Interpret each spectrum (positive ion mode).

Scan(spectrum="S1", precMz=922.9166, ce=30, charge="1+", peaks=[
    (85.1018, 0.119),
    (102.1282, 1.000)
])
Ion formula probably C59H120NO5+. A better scan would help confirm this. Retention time: 29.4 min.
Peaks: 85.1018 C6H13+

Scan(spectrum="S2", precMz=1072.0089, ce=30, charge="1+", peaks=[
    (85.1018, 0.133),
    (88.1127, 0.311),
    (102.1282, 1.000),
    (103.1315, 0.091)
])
Ion formula probably C69H132NO6+. The selected precursor is its M+1 isotope peak. Retention time: 29.4 min.

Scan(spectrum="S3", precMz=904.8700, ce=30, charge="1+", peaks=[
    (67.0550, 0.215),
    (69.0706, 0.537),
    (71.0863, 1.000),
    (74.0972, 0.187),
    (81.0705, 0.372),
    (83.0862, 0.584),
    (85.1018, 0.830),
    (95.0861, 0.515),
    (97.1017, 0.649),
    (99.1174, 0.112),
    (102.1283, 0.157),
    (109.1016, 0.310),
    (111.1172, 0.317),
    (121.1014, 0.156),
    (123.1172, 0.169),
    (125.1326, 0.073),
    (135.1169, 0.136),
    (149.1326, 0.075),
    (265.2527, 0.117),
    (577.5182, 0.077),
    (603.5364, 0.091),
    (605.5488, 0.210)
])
C58H114NO5+; most likely C58H110O5 as [M+NH4]+. No structure assigned. Retention time: 29.4 min.
Peaks: 67.0550 C5H7+ | 69.0706 C5H9+ | 71.0863 C5H11+ | 81.0705 C6H9+ | 83.0862 C6H11+ | 85.1018 C6H13+ | 95.0861 C7H11+ | 97.1017 C7H13+ | 99.1174 C7H15+ | 109.1016 C8H13+ | 111.1172 C8H15+ | 121.1014 C9H13+ | 123.1172 C9H15+ | 125.1326 C9H17+ | 135.1169 C10H15+ | 149.1326 C11H17+ | 265.2527 C18H33O+ | 577.5182 C37H69O4+ | 605.5488 C39H73O4+

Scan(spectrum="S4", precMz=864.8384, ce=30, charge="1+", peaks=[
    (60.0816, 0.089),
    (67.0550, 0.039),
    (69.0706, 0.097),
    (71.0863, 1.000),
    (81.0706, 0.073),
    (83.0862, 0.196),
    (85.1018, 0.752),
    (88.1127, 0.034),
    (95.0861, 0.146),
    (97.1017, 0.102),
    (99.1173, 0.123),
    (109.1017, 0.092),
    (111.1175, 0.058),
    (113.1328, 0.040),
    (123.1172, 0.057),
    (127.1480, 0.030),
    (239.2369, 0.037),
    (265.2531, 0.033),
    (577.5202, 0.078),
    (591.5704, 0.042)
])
Ion formula probably C55H110NO5+. Retention time: 29.4 min.
Peaks: 69.0706 C5H9+ | 71.0863 C5H11+ | 81.0706 C6H9+ | 83.0862 C6H11+ | 85.1018 C6H13+ | 95.0861 C7H11+ | 97.1017 C7H13+ | 99.1173 C7H15+ | 109.1017 C8H13+ | 111.1175 C8H15+ | 123.1172 C9H15+ | 591.5704 C39H75O3+

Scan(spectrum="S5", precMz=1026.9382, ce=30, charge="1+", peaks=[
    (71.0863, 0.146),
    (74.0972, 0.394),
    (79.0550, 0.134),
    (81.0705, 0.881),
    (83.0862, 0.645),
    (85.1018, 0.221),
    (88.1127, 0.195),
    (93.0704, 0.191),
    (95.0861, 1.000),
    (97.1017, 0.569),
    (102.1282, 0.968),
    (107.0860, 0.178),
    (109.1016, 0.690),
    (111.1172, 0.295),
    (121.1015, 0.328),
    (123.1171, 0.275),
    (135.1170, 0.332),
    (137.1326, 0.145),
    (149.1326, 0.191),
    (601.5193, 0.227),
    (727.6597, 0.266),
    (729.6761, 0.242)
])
Low-mass fragments fit 149.1326 C11H17+, 137.1326 C10H17+, 135.1170 C10H15+, 123.1171 C9H15+, 121.1015 C9H13+, 111.1172 C8H15+, 109.1016 C8H13+, 107.0860 C8H11+, 102.1282 C6H16N+, 97.1017 C7H13+, 95.0861 C7H11+, 93.0704 C7H9+, 88.1127 C5H14N+, 85.1018 C6H13+, 83.0862 C6H11+, 81.0705 C6H9+, 79.0550 C6H7+, 74.0972 C4H12N+, 71.0863 C5H11+. Retention time: 29.4 min.

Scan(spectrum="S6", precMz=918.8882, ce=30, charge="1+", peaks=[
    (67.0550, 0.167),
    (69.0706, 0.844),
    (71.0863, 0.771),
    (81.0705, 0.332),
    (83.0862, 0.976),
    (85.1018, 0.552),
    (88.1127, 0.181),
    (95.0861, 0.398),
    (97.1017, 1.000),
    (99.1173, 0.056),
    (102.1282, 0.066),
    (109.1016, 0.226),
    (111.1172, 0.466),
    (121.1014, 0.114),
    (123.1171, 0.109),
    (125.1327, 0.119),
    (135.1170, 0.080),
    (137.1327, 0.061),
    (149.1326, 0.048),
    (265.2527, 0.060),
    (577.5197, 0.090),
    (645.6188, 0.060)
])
Ion formula probably C59H116NO5+. Retention time: 29.4 min.
Peaks: 67.0550 C5H7+ | 69.0706 C5H9+ | 71.0863 C5H11+ | 81.0705 C6H9+ | 83.0862 C6H11+ | 85.1018 C6H13+ | 95.0861 C7H11+ | 97.1017 C7H13+ | 99.1173 C7H15+ | 109.1016 C8H13+ | 111.1172 C8H15+ | 121.1014 C9H13+ | 123.1171 C9H15+ | 125.1327 C9H17+ | 135.1170 C10H15+ | 137.1327 C10H17+ | 149.1326 C11H17+ | 265.2527 C18H33O+ | 577.5197 C37H69O4+ | 645.6188 C43H81O3+

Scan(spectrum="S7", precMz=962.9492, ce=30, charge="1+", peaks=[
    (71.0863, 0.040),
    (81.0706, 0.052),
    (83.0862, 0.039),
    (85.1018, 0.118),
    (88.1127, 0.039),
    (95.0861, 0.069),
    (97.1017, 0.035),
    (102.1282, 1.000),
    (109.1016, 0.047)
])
Low-mass fragments fit 102.1282 C6H16N+, 95.0861 C7H11+, 85.1018 C6H13+, 81.0706 C6H9+. Retention time: 29.5 min.

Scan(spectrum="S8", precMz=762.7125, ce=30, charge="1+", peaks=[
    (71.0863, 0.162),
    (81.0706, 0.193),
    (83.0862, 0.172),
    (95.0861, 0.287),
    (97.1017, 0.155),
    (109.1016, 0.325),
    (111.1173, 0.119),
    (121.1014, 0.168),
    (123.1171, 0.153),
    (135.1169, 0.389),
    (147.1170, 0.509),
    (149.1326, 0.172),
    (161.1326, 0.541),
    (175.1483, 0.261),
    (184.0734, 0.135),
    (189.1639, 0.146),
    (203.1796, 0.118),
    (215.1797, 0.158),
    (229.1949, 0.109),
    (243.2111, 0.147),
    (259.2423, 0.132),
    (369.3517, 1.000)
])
Low-mass fragments fit 161.1326 C12H17+, 149.1326 C11H17+, 147.1170 C11H15+, 135.1169 C10H15+, 123.1171 C9H15+, 121.1014 C9H13+, 111.1173 C8H15+, 109.1016 C8H13+, 97.1017 C7H13+, 95.0861 C7H11+, 83.0862 C6H11+, 81.0706 C6H9+, 71.0863 C5H11+. Retention time: 29.5 min.

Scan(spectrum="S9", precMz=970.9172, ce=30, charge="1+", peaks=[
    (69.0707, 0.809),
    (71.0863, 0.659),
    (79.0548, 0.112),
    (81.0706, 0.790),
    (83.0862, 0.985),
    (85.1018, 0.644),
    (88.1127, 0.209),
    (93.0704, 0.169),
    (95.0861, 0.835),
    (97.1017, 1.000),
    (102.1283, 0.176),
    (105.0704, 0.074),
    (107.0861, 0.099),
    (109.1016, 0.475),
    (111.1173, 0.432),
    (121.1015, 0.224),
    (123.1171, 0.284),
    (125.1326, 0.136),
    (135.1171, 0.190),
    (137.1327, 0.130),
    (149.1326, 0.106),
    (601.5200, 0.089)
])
Ion formula probably C63H120NO5+. Retention time: 29.5 min.
Peaks: 69.0707 C5H9+ | 71.0863 C5H11+ | 79.0548 C6H7+ | 81.0706 C6H9+ | 83.0862 C6H11+ | 85.1018 C6H13+ | 93.0704 C7H9+ | 95.0861 C7H11+ | 97.1017 C7H13+ | 105.0704 C8H9+ | 107.0861 C8H11+ | 109.1016 C8H13+ | 111.1173 C8H15+ | 121.1015 C9H13+ | 123.1171 C9H15+ | 125.1326 C9H17+ | 135.1171 C10H15+ | 137.1327 C10H17+ | 149.1326 C11H17+ | 601.5200 C39H69O4+

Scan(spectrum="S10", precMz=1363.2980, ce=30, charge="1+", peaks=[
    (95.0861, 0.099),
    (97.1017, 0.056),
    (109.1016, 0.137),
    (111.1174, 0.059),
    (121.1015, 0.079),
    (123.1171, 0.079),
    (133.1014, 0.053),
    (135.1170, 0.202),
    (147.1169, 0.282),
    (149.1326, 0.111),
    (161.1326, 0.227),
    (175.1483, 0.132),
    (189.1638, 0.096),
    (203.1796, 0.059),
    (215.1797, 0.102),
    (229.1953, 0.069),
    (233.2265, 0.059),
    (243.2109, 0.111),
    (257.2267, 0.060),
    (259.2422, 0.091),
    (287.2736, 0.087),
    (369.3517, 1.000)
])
Low-mass fragments fit 161.1326 C12H17+, 149.1326 C11H17+, 147.1169 C11H15+, 135.1170 C10H15+, 133.1014 C10H13+, 123.1171 C9H15+, 121.1015 C9H13+, 111.1174 C8H15+, 109.1016 C8H13+, 97.1017 C7H13+, 95.0861 C7H11+. Retention time: 29.5 min.

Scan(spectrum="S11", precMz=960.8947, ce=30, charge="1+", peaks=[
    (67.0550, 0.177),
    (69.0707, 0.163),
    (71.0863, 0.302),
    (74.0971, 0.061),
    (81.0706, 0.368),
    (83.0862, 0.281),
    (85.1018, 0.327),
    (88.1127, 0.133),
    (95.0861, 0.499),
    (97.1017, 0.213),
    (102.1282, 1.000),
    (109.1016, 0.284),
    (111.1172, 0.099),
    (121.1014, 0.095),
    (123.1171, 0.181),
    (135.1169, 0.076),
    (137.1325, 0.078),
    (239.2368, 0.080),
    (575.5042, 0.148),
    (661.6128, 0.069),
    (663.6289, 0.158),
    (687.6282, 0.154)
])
The ion is C61H118NO6+. Likely class: Glycerolipids. A better scan would help confirm this. Retention time: 29.5 min.
Peaks: 67.0550 C5H7+ | 69.0707 C5H9+ | 71.0863 C5H11+ | 81.0706 C6H9+ | 83.0862 C6H11+ | 85.1018 C6H13+ | 95.0861 C7H11+ | 97.1017 C7H13+ | 109.1016 C8H13+ | 111.1172 C8H15+ | 121.1014 C9H13+ | 123.1171 C9H15+ | 135.1169 C10H15+ | 137.1325 C10H17+ | 239.2368 C16H31O+ | 575.5042 C37H67O4+ | 661.6128 C43H81O4+ | 663.6289 C43H83O4+ | 687.6282 C45H83O4+

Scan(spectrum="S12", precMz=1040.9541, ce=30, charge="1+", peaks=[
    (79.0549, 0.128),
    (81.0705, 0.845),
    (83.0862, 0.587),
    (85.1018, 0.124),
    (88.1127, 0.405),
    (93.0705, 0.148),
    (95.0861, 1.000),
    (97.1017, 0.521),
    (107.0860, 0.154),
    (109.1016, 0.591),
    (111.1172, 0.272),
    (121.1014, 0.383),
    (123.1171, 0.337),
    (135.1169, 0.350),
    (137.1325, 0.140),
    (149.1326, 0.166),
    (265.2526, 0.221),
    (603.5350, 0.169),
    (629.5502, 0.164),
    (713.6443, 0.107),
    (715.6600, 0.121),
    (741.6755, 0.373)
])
Ion formula probably C65H127NNaO6+. Another ion of the same compound would help confirm this. Retention time: 29.5 min.
Peaks: 79.0549 C6H7+ | 81.0705 C6H9+ | 83.0862 C6H11+ | 85.1018 C6H13+ | 88.1127 C5H14N+ | 93.0705 C7H9+ | 95.0861 C7H11+ | 97.1017 C7H13+ | 107.0860 C8H11+ | 109.1016 C8H13+ | 111.1172 C8H15+ | 121.1014 C9H13+ | 123.1171 C9H15+ | 135.1169 C10H15+ | 137.1325 C10H17+ | 149.1326 C11H17+ | 265.2526 C18H33O+ | 629.5502 C39H74NaO4+ | 713.6443 C45H86NaO4+ | 741.6755 C47H90NaO4+

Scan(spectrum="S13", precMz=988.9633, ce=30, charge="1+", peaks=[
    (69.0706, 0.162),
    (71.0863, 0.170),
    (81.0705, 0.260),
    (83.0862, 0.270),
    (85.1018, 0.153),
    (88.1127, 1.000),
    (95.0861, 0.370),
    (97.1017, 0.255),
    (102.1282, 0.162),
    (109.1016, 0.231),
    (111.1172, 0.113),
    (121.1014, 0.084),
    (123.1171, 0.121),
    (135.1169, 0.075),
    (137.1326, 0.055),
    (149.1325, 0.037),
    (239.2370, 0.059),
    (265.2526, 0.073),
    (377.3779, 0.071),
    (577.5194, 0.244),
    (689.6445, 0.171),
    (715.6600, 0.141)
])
Low-mass fragments fit 137.1326 C10H17+, 135.1169 C10H15+, 123.1171 C9H15+, 121.1014 C9H13+, 111.1172 C8H15+, 109.1016 C8H13+, 102.1282 C6H16N+, 97.1017 C7H13+, 95.0861 C7H11+, 88.1127 C5H14N+, 85.1018 C6H13+, 83.0862 C6H11+, 81.0705 C6H9+, 71.0863 C5H11+, 69.0706 C5H9+. Retention time: 29.5 min.

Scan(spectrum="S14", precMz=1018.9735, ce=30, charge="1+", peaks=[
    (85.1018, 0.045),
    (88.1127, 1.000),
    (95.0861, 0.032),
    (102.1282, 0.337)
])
Ion formula probably C65H128NO6+. Retention time: 29.5 min.
Peaks: 85.1018 C6H13+

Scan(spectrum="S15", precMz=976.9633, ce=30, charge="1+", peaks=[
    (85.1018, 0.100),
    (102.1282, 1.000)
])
Low-mass fragments fit 102.1282 C6H16N+, 85.1018 C6H13+. Retention time: 29.5 min.

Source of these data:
Source: Homo sapiens
Mass spectrometer: Thermo Q Exactive Orbitrap
Extract: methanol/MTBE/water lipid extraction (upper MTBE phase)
Material: pancreatic cancer cells
Strain: MiaPaCa-2
This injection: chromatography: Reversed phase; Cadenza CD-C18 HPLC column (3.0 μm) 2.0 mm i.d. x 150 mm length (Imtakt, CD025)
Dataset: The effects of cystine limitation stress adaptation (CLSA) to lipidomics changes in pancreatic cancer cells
